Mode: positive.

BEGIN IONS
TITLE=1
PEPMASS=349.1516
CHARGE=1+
80.0497 13 C5H6N+
84.0809 24 C5H10N+
109.0760 40 C6H9N2+
121.0762 18 C7H9N2+
122.0599 15 C7H8NO+
130.0865 5 C6H12NO2+
134.0601 6 C8H8NO+
138.1027 12 C7H12N3+
147.0551 11 C8H7N2O+
182.0925 13 C8H12N3O2+
259.1541 16
295.1618 4
303.1091 6 C14H15N4O4+ (C2H6O lost)
303.1446 100 C15H19N4O3+ (CH2O2 lost)
303.1777 6
304.1483 12
331.1393 43 C16H19N4O4+ (H2O lost)
349.1465 24 C16H21N4O5+ (precursor)
END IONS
Best ion formula, uncertain: C16H21N4O5+. Retention 31 s.

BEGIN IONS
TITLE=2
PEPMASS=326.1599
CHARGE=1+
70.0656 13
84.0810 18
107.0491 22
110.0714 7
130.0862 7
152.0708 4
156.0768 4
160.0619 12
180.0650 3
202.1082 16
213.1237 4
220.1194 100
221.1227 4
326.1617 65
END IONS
Best ion formula, uncertain: C16H24NO6+. This spectrum alone may not be enough to confirm it. Retention 31 s.

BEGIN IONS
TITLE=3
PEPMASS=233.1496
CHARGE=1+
56.0500 11 C3H6N+
58.0658 5 C3H8N+
74.0603 100 C3H8NO+
84.0443 4
86.0965 29 C5H12N+
132.1019 34 C6H14NO2+
186.0911 9
187.0881 6
187.1442 29 C9H19N2O2+ (CH2O2 lost)
233.1499 8 C10H21N2O4+ (precursor)
END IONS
C10H21N2O4+; most likely C10H20N2O4 as [M+H]+. No structure assigned. Class: Carboxylic acids and derivatives. Retention 33 s.
Chance of each structure for C10H20N2O4 [M+H]+: Threonylleucine, CC(C)CC(NC(=O)C(N)C(C)O)C(=O)O, p=30%; Thr-Ile, CCC(C)C(NC(=O)C(N)C(C)O)C(=O)O, p=10%; other, p=60%

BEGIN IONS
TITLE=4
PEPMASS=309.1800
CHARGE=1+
67.0546 3 C5H7+
70.0654 9 C4H8N+
71.0494 4 C4H7O+
84.0809 57 C5H10N+
85.0649 6 C5H9O+
86.0965 3 C5H12N+
88.0758 8 C4H10NO+
102.0912 4 C5H12NO+
110.0601 34 C6H8NO+
116.0703 3 C5H10NO2+
126.0552 3 C6H8NO2+
130.0862 62 C6H12NO2+
131.0898 2
154.1228 5 C9H16NO+
195.1124 3 C10H15N2O2+
200.1281 10 C10H18NO3+
213.1234 11 C10H17N2O3+ (C6H8O lost)
309.1802 100 C16H25N2O4+ (precursor)
END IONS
Best ion formula, uncertain: C16H25N2O4+. Retention 31 s.

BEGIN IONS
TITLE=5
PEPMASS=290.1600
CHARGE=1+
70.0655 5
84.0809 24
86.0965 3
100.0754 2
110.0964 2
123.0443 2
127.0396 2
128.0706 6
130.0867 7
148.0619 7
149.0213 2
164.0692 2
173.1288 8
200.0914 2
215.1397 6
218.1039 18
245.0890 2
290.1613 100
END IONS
Low-mass fragments fit 173.1288 C8H17N2O2+, 148.0619 C6H6N5+, 130.0867 C6H12NO2+, 128.0706 C6H10NO2+, 127.0396 C6H7O3+, 110.0964 C7H12N+, 100.0754 C5H10NO+, 86.0965 C5H12N+, 84.0809 C5H10N+, 70.0655 C4H8N+. Possible markers: 84.0809 (lysine or pipecolate immonium), 70.0655 (proline immonium). Formula: undetermined. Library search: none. Retention 32 s.

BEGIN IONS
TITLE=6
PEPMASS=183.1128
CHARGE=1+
83.0606 21 C4H7N2+
87.0442 11 C4H7O2+ (C5H8N2 lost)
94.0651 13 C6H8N+ (C3H7NO2 lost)
95.0492 13 C6H7O+ (C3H8N2O lost)
95.0603 32 C5H7N2+ (C4H8O2 lost)
96.0442 14 C5H6NO+ (C4H9NO lost)
112.0869 12
136.0755 22 C8H10NO+ (CH5NO lost)
136.0869 13
137.0710 10 C7H9N2O+ (C2H6O lost)
137.1069 10 C8H13N2+ (CH2O2 lost)
148.0391 21
154.0975 21
155.0568 14
164.0709 11
165.1021 26 C9H13N2O+ (H2O lost)
166.0499 69
183.1128 100 C9H15N2O2+ (precursor)
END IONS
C9H15N2O2+; most likely C9H14N2O2 as [M+H]+. No structure assigned. This scan alone may not settle the call. Retention 30 s.

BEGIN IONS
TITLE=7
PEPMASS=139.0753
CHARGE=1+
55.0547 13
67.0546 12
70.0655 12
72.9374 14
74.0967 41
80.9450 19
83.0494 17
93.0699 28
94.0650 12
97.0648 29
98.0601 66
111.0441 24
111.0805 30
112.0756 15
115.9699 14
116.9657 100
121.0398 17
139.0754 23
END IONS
Losses from the precursor: CO to 111.0805, C2H4 to 111.0441, C2H2O to 97.0648, CH2O2 to 93.0699. Low-mass fragments fit 111.0805 C7H11O+, 111.0441 C6H7O2+, 98.0601 C5H8NO+, 97.0648 C6H9O+, 94.0650 C6H8N+, 93.0699 C7H9+, 83.0494 C5H7O+, 74.0967 C4H12N+, 70.0655 C4H8N+, 67.0546 C5H7+, 55.0547 C4H7+. Formula: undetermined. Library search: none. Retention 32 s.

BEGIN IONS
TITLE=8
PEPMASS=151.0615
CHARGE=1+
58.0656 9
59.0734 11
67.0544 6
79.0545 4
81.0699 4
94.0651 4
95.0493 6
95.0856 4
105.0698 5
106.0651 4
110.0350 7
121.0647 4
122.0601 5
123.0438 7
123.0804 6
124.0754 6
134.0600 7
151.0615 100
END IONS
Best ion formula, uncertain: C6H7N4O+. This scan alone may not settle the call. Retention 30 s.

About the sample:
Organism or sample type: Homo sapiens
Mass spectrometer: Q Exactive
Material: stool
Method: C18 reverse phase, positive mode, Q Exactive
Time: visit 1
Extract: ethanol-water (9:1)
Treatment: sleep restriction/sleep loss
Dataset: ONR Primary - Stool
Tags: metabolomics, GNPS, Humans, Sleep
